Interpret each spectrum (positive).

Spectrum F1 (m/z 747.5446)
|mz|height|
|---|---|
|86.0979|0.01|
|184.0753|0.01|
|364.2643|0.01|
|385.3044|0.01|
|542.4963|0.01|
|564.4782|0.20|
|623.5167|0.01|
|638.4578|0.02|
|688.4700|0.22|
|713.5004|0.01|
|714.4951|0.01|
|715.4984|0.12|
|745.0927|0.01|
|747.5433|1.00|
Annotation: C41H77N2NaO6P+; most likely C41H77N2O6P as [M+Na]+. No structure assigned. Retention 315 s.
Annotated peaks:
184.0753 = C12H10NO+
364.2643 = C25H34NO+
542.4963 = C36H64NO2+
638.4578 = C36H65NO6P+
688.4700 = C38H68NNaO6P+
747.5433 = C41H77N2NaO6P+ precursor

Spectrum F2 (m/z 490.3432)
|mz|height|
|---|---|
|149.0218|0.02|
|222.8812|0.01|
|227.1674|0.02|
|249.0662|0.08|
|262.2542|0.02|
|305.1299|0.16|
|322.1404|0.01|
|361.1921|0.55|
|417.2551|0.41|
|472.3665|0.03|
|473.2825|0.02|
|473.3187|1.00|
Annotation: Tentative composition C29H49NO3P+. Class: Benzene and substituted derivatives. Retention 281 s.
Ranked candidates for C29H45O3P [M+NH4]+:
0.30 bis(2,4-ditert-butylphenyl) methyl phosphite, COP(Oc1ccc(C(C)(C)C)cc1C(C)(C)C)Oc1ccc(C(C)(C)C)cc1C(C)(C)C
0.11 CC(C)(C)c1ccc(OP(C)(=O)Oc2ccc(C(C)(C)C)cc2C(C)(C)C)c(C(C)(C)C)c1
0.59 other
Annotated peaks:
249.0662 = C13H14O3P+
305.1299 = C17H22O3P+
361.1921 = C21H30O3P+
417.2551 = C25H38O3P+
473.3187 = C29H46O3P+

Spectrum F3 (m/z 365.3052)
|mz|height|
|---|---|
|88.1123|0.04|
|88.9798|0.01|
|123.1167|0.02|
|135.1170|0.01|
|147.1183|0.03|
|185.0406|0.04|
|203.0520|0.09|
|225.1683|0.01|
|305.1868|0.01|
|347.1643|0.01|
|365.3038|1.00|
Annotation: Fragments with one fitting formula: 135.1170 C10H15+, 123.1167 C9H15+, 88.1123 C5H14N+. No formula scored well. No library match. Retention 255 s.

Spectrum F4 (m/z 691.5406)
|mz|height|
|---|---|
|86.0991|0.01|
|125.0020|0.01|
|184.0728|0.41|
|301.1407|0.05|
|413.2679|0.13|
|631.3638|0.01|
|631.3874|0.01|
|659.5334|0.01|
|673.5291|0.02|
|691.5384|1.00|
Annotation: Tentative formulas, best first: C37H76N2O7P+ (81% of fragment height). The first would be C37H75N2O7P as [M+H]+. Under C37H76N2O7P+: assigned ions: 673.5291 C37H74N2O6P+, 413.2679 C19H42O7P+, 184.0728 C5H15NO4P+. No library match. Retention 298 s.

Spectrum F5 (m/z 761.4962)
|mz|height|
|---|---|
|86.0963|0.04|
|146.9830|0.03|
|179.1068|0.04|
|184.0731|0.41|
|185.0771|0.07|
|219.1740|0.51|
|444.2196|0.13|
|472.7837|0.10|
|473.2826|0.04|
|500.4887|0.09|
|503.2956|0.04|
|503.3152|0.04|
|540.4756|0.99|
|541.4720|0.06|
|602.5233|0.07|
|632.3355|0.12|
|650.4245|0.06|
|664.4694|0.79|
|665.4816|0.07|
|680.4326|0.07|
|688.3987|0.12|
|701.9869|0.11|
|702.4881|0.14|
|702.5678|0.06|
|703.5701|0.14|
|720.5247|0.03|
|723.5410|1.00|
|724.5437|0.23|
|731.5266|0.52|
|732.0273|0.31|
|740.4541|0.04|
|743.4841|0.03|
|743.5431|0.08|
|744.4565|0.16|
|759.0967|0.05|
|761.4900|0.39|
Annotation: Tentative composition C39H76KN2NaO6P+. Another ion of the same compound would help confirm this. Retention 321 s.

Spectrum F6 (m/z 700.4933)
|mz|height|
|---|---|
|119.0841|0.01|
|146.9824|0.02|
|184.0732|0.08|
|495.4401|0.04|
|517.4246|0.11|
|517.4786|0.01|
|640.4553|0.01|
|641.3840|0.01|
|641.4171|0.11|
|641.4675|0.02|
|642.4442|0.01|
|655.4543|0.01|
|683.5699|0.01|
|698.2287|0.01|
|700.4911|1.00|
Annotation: Tentatively the lipid PC 28:0 (C36H72NO8P, [M+Na]+). Retention 322 s.
Annotated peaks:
146.9824 = C2H5NaO4P+
641.4171 = C33H63NaO8P+
642.4442 = C33H66NNaO7P+
700.4911 = C36H72NNaO8P+ precursor

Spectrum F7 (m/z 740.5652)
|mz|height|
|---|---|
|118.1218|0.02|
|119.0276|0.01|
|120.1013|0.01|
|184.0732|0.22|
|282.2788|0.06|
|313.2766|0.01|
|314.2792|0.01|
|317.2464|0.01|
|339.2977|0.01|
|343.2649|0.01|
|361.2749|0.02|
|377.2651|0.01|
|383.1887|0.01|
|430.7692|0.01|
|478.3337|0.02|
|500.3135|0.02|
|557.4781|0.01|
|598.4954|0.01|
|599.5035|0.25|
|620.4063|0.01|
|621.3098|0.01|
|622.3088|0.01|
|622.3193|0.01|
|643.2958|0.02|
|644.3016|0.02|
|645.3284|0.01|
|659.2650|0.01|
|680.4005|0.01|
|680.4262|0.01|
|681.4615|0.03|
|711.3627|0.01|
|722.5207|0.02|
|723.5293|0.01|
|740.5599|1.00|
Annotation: Fragments with one fitting formula: 118.1218 C6H16NO+. Tentative formulas, best first: C49H74NO4+ (67% of fragment height). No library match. Retention 291 s.

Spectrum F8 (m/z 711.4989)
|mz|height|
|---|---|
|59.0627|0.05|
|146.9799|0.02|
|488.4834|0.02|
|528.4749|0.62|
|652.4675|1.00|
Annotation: Tentative composition C42H67N2O7+. Another ion of the same compound would help confirm this. Retention 328 s.
Annotated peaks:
652.4675 = C41H64O6+•

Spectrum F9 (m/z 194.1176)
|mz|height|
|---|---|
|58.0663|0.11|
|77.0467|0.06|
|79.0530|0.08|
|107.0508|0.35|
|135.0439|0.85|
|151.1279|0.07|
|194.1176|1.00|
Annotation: [M]+ of C11H16NO2; a weak lead is (4-carboxyphenyl)methyl-trimethylazanium, C[N+](C)(C)Cc1ccc(C(=O)O)cc1 or something close to it. Retention 306 s.
Ranked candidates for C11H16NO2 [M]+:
0.34 (4-carboxyphenyl)methyl-trimethylazanium, C[N+](C)(C)Cc1ccc(C(=O)O)cc1
0.06 (3-carboxyphenyl)methyl-trimethylazanium, C[N+](C)(C)Cc1cccc(C(=O)O)c1
0.60 other
Annotated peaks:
58.0663 = C3H8N+
135.0439 = C8H7O2+
194.1176 = C11H16NO2+ precursor

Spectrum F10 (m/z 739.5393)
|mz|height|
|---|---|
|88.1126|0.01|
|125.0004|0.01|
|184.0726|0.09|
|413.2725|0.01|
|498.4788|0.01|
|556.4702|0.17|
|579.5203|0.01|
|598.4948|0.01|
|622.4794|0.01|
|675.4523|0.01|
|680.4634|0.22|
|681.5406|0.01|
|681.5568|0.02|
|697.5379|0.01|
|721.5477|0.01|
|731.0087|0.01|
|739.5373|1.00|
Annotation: Probably SM 34:2;O3, C39H77N2O7P, as [M+Na]+. Retention 308 s.
Annotated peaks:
680.4634 = C36H68NNaO7P+
739.5373 = C39H77N2NaO7P+ precursor

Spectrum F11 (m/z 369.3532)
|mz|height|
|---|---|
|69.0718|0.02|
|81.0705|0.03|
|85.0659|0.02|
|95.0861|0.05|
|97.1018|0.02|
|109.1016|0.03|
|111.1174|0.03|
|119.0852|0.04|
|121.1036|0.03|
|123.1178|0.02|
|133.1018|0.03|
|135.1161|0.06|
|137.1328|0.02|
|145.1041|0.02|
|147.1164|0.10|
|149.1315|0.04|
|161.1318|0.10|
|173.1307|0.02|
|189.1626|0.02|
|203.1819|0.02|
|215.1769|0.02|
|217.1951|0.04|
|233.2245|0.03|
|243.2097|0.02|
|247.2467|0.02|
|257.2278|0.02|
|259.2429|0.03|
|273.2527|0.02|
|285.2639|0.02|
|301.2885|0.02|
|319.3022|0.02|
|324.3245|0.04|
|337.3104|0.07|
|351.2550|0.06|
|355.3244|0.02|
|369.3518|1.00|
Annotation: [M+H-H2O]+ of C27H46O; a weak lead is Cholesterol, CC(C)CCCC(C)C1CCC2C3CC=C4CC(O)CCC4(C)C3CCC12C or something close to it. Retention 253 s.
Ranked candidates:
0.10 5-beta-cholestan-3-beta,6-beta-diol, CC(C)CCCC(C)C1CCC2C3CC(O)C4CC(O)CCC4(C)C3CCC12C as [M+H-2H2O]+
0.08 Cholesterol, CC(C)CCCC(C)C1CCC2C3CC=C4CC(O)CCC4(C)C3CCC12C as [M+H-H2O]+
0.07 CC(C)CCCC(C)C1CC2C3CC=C4CC(O)CCC4(C)C3CCC2(C)C1 as [M+H-H2O]+
0.06 CC(C)CCCCCC1CCC2C3CC=C4CC(O)CCC4(C)C3CCC12C as [M+H-H2O]+
0.06 CCCCCCC(C)C1CCC2C3CC=C4CC(O)CCC4(C)C3CCC12C as [M+H-H2O]+
0.63 other
Annotated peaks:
81.0705 = C6H9+
95.0861 = C7H11+
97.1018 = C7H13+
109.1016 = C8H13+
111.1174 = C8H15+
119.0852 = C9H11+
123.1178 = C9H15+
133.1018 = C10H13+
135.1161 = C10H15+
137.1328 = C10H17+
147.1164 = C11H15+
149.1315 = C11H17+
161.1318 = C12H17+
189.1626 = C14H21+
217.1951 = C16H25+
243.2097 = C18H27+
257.2278 = C19H29+
259.2429 = C19H31+
301.2885 = C22H37+
369.3518 = C27H45+ precursor

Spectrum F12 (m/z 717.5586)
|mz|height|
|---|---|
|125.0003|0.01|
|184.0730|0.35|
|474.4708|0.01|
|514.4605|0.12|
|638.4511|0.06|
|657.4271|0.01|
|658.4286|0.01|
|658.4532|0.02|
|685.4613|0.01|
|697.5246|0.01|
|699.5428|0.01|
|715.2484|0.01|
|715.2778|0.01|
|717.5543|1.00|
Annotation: Tentative composition C39H78N2O7P+. Retention 310 s.
Annotated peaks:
184.0730 = C5H15NO4P+
717.5543 = C39H78N2O7P+ precursor

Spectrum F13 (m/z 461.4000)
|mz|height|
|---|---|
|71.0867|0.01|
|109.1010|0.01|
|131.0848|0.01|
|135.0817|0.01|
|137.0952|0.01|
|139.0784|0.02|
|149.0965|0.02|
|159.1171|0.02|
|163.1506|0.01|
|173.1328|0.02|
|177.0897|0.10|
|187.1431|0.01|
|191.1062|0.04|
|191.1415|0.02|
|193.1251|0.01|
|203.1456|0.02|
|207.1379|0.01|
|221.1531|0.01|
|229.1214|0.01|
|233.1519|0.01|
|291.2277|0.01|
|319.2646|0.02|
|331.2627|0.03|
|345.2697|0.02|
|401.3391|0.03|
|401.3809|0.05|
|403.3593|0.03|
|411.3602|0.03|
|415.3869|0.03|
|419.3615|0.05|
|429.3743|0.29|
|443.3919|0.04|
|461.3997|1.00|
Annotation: C30H53O3+; most likely C30H52O3 as [M+H]+. No structure assigned. Retention 312 s.
Ranked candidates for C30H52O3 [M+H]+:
0.26 COC12OC(C)(CCCC(C)CCCC(C)CCCC(C)C)CCC1=C(C)C(=O)C(C)=C2C
0.12 COCc1c(C)c(C)c(O)c2c1OC(C)(CCCC(C)CCCC(C)CCCC(C)C)CC2
0.09 COC1Cc2c(C)c(O)c(C)c(C)c2OC1(C)CCCC(C)CCCC(C)CCCC(C)C
0.07 COCc1c(C)c2c(c(C)c1O)CCC(C)(CCCC(C)CCCC(C)CCCC(C)C)O2
0.04 COC(C)(CCCC(C)CCCC(C)CCCC(C)C)CCC1=C(C)C(=O)C(C)=C(C)C1=O
0.42 other
Annotated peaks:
149.0965 = C10H13O+
159.1171 = C12H15+
173.1328 = C13H17+
191.1062 = C12H15O2+
319.2646 = C21H35O2+
331.2627 = C22H35O2+
401.3391 = C27H45O2+
401.3809 = C28H49O+
403.3593 = C27H47O2+
411.3602 = C29H47O+
429.3743 = C29H49O2+
443.3919 = C30H51O2+
461.3997 = C30H53O3+ precursor

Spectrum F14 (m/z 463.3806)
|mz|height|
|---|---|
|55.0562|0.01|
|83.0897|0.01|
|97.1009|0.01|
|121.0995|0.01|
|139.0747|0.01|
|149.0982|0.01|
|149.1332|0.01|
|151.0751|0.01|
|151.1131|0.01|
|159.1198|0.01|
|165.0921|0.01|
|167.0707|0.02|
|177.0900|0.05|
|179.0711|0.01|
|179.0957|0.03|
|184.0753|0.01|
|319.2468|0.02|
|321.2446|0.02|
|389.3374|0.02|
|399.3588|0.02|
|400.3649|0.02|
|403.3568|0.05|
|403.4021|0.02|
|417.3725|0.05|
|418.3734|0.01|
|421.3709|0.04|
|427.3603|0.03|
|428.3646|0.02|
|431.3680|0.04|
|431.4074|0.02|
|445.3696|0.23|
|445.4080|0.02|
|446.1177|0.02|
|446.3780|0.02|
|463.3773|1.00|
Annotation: Tentative composition C29H51O4+. Retention 305 s.
Ranked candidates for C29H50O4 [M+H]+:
0.21 Alpha-Tocospiro A, CC(=O)C1(O)C(C)=C(C)C(=O)C12CCC(C)(CCCC(C)CCCC(C)CCCC(C)C)O2
0.07 CC1=C2CCC(C)(CCCC(C)CCCC(C)CCCC(C)C)OC23OC3(C)C(C)(O)C1=O
0.06 CC(=O)C12OC(C)(CCCC(C)CCCC(C)CCCC(C)C)CCC1(O)C(=O)C(C)=C2C
0.66 other
Annotated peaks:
139.0747 = C8H11O2+
149.1332 = C11H17+
165.0921 = C10H13O2+
167.0707 = C9H11O3+
177.0900 = C11H13O2+
321.2446 = C20H33O3+
403.3568 = C27H47O2+
417.3725 = C28H49O2+
421.3709 = C27H49O3+
427.3603 = C29H47O2+
445.3696 = C29H49O3+
463.3773 = C29H51O4+ precursor

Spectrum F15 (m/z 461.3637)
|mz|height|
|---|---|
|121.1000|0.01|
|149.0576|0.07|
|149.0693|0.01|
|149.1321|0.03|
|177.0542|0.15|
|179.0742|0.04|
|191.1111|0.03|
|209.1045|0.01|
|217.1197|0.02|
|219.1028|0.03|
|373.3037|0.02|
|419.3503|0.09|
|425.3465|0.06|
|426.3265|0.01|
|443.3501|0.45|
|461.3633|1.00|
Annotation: C29H49O4+; most likely C29H48O4 as [M+H]+. No structure assigned. Retention 269 s.
Ranked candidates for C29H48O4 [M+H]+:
0.06 Cc1c(O)c(C)c(C(=O)O)c2c1CCC(C)(CCCC(C)CCCC(C)CCCC(C)C)O2
0.05 Cc1c(C)c2c(c(C(=O)O)c1O)CCC(C)(CCCC(C)CCCC(C)CCCC(C)C)O2
0.89 other
Annotated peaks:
149.1321 = C11H17+
177.0542 = C10H9O3+
219.1028 = C13H15O3+
419.3503 = C27H47O3+
443.3501 = C29H47O3+
461.3633 = C29H49O4+ precursor

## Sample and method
Run type: pooled QC
Project: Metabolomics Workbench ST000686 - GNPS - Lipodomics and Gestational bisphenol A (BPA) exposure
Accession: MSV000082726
